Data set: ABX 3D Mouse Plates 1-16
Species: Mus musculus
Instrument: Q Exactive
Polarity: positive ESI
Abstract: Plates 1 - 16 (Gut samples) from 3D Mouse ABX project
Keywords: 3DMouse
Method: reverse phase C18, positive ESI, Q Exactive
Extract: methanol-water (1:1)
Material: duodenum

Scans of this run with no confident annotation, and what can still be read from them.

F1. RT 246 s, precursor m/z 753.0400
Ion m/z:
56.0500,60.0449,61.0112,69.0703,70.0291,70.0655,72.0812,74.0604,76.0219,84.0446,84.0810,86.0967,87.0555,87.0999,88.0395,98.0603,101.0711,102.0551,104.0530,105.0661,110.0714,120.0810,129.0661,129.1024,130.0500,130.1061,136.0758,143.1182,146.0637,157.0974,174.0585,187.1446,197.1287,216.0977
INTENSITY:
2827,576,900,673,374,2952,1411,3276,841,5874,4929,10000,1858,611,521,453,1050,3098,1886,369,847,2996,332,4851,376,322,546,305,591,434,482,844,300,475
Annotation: Fragments with one fitting formula: 136.0758 C8H10NO+, 120.0810 C8H10N+, 110.0714 C5H8N3+, 102.0551 C4H8NO2+, 101.0711 C4H9N2O+, 88.0395 C3H6NO2+, 87.0555 C3H7N2O+, 86.0967 C5H12N+, 84.0810 C5H10N+, 84.0446 C4H6NO+, 74.0604 C3H8NO+, 72.0812 C4H10N+, 70.0655 C4H8N+, 69.0703 C5H9+, 60.0449 C2H6NO+, 56.0500 C3H6N+. Commonly read as 120.0810 (phenylalanine immonium), 86.0967 (leucine or isoleucine immonium), 84.0810 (lysine or pipecolate immonium), though other structures fit.

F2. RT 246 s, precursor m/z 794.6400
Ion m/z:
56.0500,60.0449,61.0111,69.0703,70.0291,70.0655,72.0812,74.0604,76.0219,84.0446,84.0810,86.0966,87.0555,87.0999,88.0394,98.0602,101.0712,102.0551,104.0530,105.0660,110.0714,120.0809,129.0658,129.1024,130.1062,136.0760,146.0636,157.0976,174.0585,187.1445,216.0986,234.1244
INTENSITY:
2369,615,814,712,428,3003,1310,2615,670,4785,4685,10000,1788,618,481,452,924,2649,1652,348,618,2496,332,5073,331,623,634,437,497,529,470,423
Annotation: Fragments with one fitting formula: 136.0760 C8H10NO+, 120.0809 C8H10N+, 110.0714 C5H8N3+, 102.0551 C4H8NO2+, 101.0712 C4H9N2O+, 87.0555 C3H7N2O+, 86.0966 C5H12N+, 84.0810 C5H10N+, 84.0446 C4H6NO+, 74.0604 C3H8NO+, 72.0812 C4H10N+, 70.0655 C4H8N+, 69.0703 C5H9+, 60.0449 C2H6NO+, 56.0500 C3H6N+. Commonly read as 120.0809 (phenylalanine immonium), 86.0966 (leucine or isoleucine immonium), 84.0810 (lysine or pipecolate immonium), though other structures fit.

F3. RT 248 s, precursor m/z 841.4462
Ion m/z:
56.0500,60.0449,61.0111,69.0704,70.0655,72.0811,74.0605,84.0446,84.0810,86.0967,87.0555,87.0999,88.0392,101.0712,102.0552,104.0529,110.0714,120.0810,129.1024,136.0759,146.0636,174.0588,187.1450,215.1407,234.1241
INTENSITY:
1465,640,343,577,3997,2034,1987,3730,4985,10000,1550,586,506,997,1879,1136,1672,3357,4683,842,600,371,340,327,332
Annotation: Fragments with one fitting formula: 136.0759 C8H10NO+, 120.0810 C8H10N+, 110.0714 C5H8N3+, 102.0552 C4H8NO2+, 101.0712 C4H9N2O+, 88.0392 C3H6NO2+, 87.0555 C3H7N2O+, 86.0967 C5H12N+, 84.0810 C5H10N+, 84.0446 C4H6NO+, 74.0605 C3H8NO+, 72.0811 C4H10N+, 70.0655 C4H8N+, 69.0704 C5H9+, 60.0449 C2H6NO+, 56.0500 C3H6N+. Commonly read as 120.0810 (phenylalanine immonium), 110.0714 (histidine immonium), 86.0967 (leucine or isoleucine immonium), though other structures fit.

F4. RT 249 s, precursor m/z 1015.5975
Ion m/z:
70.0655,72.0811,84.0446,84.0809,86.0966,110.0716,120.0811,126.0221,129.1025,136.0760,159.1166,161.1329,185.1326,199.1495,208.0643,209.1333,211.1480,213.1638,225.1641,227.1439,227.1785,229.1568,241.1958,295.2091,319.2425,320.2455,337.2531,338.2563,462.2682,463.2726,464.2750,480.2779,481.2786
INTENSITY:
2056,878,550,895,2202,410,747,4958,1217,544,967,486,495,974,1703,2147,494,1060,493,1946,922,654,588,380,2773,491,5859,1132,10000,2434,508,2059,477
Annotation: Fragments with one fitting formula: 159.1166 C12H15+, 136.0760 C8H10NO+, 120.0811 C8H10N+, 86.0966 C5H12N+, 84.0809 C5H10N+, 84.0446 C4H6NO+, 72.0811 C4H10N+, 70.0655 C4H8N+. Commonly read as 86.0966 (leucine or isoleucine immonium), 70.0655 (proline immonium), though other structures fit.

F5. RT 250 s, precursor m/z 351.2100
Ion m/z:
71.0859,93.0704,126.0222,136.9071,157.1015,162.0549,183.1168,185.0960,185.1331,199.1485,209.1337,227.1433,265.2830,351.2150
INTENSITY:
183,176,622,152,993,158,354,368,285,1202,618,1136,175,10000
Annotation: Formula candidates: C19H31N2O2S+ (score 0.79, explains 81%). If right, neutral C19H30N2O2S, [M+H]+. If C19H31N2O2S+: main product ions: 227.1433 C16H19O+, 209.1337 C16H17+, 199.1485 C15H19+, 185.1331 C14H17+, 185.0960 C13H13O+, 183.1168 C14H15+, 162.0549 C9H8NO2+, 157.1015 C12H13+, 93.0704 C7H9+, 71.0859 C5H11+.

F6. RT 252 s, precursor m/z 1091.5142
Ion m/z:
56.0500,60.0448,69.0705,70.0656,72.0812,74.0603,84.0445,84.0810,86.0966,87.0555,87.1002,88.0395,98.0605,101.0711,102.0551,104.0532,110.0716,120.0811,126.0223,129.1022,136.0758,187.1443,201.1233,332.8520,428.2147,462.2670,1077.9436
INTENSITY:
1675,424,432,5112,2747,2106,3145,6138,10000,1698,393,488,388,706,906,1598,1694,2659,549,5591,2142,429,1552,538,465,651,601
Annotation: Fragments with one fitting formula: 136.0758 C8H10NO+, 120.0811 C8H10N+, 110.0716 C5H8N3+, 102.0551 C4H8NO2+, 101.0711 C4H9N2O+, 87.0555 C3H7N2O+, 86.0966 C5H12N+, 84.0810 C5H10N+, 84.0445 C4H6NO+, 74.0603 C3H8NO+, 72.0812 C4H10N+, 70.0656 C4H8N+, 56.0500 C3H6N+. Commonly read as 136.0758 (tyrosine immonium), 120.0811 (phenylalanine immonium), 110.0716 (histidine immonium), though other structures fit.

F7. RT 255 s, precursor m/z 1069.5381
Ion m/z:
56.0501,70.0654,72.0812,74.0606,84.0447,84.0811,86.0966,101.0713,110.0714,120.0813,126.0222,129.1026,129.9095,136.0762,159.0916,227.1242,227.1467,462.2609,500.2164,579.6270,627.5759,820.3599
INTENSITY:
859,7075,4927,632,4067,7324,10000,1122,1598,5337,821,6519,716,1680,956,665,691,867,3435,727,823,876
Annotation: Fragments with one fitting formula: 159.0916 C10H11N2+, 136.0762 C8H10NO+, 120.0813 C8H10N+, 110.0714 C5H8N3+, 101.0713 C4H9N2O+, 86.0966 C5H12N+, 84.0811 C5H10N+, 84.0447 C4H6NO+, 74.0606 C3H8NO+, 72.0812 C4H10N+, 70.0654 C4H8N+, 56.0501 C3H6N+. Commonly read as 136.0762 (tyrosine immonium), 120.0813 (phenylalanine immonium), 110.0714 (histidine immonium), though other structures fit.

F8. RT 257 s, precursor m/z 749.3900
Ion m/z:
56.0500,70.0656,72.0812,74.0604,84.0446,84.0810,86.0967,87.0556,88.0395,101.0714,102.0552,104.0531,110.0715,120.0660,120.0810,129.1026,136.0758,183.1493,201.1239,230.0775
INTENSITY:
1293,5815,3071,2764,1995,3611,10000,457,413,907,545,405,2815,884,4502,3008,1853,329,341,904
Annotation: Fragments with one fitting formula: 136.0758 C8H10NO+, 120.0810 C8H10N+, 120.0660 C4H10NO3+, 110.0715 C5H8N3+, 102.0552 C4H8NO2+, 101.0714 C4H9N2O+, 86.0967 C5H12N+, 84.0810 C5H10N+, 84.0446 C4H6NO+, 74.0604 C3H8NO+, 72.0812 C4H10N+, 70.0656 C4H8N+, 56.0500 C3H6N+. Commonly read as 136.0758 (tyrosine immonium), 120.0810 (phenylalanine immonium), 110.0715 (histidine immonium), though other structures fit.

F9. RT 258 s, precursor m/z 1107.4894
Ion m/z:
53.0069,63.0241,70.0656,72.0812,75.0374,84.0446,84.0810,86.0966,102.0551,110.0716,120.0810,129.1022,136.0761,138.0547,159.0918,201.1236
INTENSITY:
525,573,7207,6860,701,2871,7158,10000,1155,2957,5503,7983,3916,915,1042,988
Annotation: Fragments with one fitting formula: 159.0918 C10H11N2+, 136.0761 C8H10NO+, 120.0810 C8H10N+, 110.0716 C5H8N3+, 102.0551 C4H8NO2+, 86.0966 C5H12N+, 84.0810 C5H10N+, 84.0446 C4H6NO+, 72.0812 C4H10N+, 70.0656 C4H8N+. Commonly read as 136.0761 (tyrosine immonium), 120.0810 (phenylalanine immonium), 110.0716 (histidine immonium), though other structures fit.

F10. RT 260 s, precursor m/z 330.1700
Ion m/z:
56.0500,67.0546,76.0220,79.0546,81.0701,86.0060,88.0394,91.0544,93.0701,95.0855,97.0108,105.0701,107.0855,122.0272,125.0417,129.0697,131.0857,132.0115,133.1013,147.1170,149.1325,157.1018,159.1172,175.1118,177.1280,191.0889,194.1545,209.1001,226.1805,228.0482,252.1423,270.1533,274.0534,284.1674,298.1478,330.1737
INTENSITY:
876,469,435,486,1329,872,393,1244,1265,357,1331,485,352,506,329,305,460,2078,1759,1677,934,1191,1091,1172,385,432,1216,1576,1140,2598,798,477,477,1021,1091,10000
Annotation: Fragments with one fitting formula: 159.1172 C12H15+, 157.1018 C12H13+, 149.1325 C11H17+, 147.1170 C11H15+, 133.1013 C10H13+, 131.0857 C10H11+, 129.0697 C10H9+, 107.0855 C8H11+, 105.0701 C8H9+, 95.0855 C7H11+, 93.0701 C7H9+, 91.0544 C7H7+, 88.0394 C3H6NO2+, 81.0701 C6H9+, 79.0546 C6H7+, 67.0546 C5H7+, 56.0500 C3H6N+. Commonly read as 91.0544 (benzyl or tropylium), though other structures fit.

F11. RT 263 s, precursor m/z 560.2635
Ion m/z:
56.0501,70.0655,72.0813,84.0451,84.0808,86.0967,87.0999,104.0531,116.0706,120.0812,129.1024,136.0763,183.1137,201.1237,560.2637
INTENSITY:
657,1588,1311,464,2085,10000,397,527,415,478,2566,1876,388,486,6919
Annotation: Fragments with one fitting formula: 136.0763 C8H10NO+, 86.0967 C5H12N+, 84.0808 C5H10N+, 72.0813 C4H10N+, 70.0655 C4H8N+, 56.0501 C3H6N+. Commonly read as 136.0763 (tyrosine immonium), 86.0967 (leucine or isoleucine immonium), 84.0808 (lysine or pipecolate immonium), though other structures fit.

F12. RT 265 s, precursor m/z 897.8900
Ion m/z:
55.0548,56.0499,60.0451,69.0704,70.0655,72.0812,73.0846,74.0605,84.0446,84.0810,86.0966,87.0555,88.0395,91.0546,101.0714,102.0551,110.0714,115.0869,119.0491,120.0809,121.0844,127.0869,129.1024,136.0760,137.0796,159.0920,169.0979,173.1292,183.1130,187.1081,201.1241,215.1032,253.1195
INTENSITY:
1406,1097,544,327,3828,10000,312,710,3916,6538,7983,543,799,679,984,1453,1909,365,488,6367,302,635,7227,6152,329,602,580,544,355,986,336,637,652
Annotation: Fragments with one fitting formula: 159.0920 C10H11N2+, 136.0760 C8H10NO+, 127.0869 C6H11N2O+, 120.0809 C8H10N+, 110.0714 C5H8N3+, 102.0551 C4H8NO2+, 101.0714 C4H9N2O+, 91.0546 C7H7+, 88.0395 C3H6NO2+, 87.0555 C3H7N2O+, 86.0966 C5H12N+, 84.0810 C5H10N+, 84.0446 C4H6NO+, 74.0605 C3H8NO+, 72.0812 C4H10N+, 70.0655 C4H8N+, 60.0451 C2H6NO+, 56.0499 C3H6N+, 55.0548 C4H7+. Commonly read as 136.0760 (tyrosine immonium), 120.0809 (phenylalanine immonium), 110.0714 (histidine immonium), though other structures fit.

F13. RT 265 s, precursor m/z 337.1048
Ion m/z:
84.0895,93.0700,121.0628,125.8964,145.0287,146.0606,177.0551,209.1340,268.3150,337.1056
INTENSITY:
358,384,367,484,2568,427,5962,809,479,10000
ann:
-,C7H9+,C6H10NaO+,-,C9H5O2+,-,C10H9O3+,-,-,C18H18NaO5+ precursor
Annotation: [M+Na]+ of C18H18O5; probably p-Hydroxyphenethyl trans-ferulate, COc1cc(C=CC(=O)OCCc2ccc(O)cc2)ccc1O or a near isomer. Estimated probability 0.77.
Possible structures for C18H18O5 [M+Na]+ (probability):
  0.16 p-Hydroxyphenethyl trans-ferulate, COc1cc(C=CC(=O)OCCc2ccc(O)cc2)ccc1O
  0.84 other

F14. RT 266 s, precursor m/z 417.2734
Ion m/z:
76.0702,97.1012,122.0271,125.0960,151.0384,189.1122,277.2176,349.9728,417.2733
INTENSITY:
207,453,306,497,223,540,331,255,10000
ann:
-,C7H13+,-,C8H13O+,C8H7O3+,C9H17O4+,C18H29O2+,-,C22H38N2NaO4+ precursor
Annotation: C22H38N2NaO4+; most likely C22H38N2O4 as [M+Na]+. No structure assigned. This ion alone may not settle the call. Estimated probability 0.77.

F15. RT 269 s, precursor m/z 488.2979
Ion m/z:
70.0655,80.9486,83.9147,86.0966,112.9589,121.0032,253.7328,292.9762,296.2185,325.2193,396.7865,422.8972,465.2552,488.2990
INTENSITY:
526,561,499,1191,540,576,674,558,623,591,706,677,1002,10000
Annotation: Ion formula C26H43NNaO6+; adduct and structure open. This scan alone may not settle the call.

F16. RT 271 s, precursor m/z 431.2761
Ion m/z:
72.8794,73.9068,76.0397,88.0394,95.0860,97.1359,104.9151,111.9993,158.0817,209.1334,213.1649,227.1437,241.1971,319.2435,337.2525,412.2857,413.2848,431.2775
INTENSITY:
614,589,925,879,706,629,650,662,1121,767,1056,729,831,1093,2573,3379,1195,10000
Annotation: Ion formula C24H40NaO5+; adduct and structure open.
